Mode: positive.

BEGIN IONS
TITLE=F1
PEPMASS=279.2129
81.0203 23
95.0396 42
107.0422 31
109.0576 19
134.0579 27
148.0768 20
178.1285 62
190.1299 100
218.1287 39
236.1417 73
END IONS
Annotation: Not annotated. Retention time: 4.6 min.

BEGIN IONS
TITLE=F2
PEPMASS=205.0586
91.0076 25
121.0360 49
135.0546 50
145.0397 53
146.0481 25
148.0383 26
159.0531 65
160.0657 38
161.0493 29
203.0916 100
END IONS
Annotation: Mass differences fit CH2O2 to 159.0531. Retention time: 3.9 min.

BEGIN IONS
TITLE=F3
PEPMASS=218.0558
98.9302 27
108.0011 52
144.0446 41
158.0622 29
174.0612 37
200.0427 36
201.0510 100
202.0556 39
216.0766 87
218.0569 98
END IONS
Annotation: Likely formula C10H7N3O3 ([M+H]+, ion C10H8N3O3+). Some main peaks are unassigned, so the spectrum may be mixed. Retention time: 1.7 min.

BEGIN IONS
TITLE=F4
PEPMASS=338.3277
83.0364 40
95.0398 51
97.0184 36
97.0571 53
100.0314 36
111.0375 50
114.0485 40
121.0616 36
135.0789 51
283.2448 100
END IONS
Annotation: Not annotated. Retention time: 6.7 min.

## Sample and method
Organism or sample type: Paenibacillus peoriae
MS platform: impact HD
Extract: 50% methanol in water
Time: day 4
Material: ground coffee culture extract
Title: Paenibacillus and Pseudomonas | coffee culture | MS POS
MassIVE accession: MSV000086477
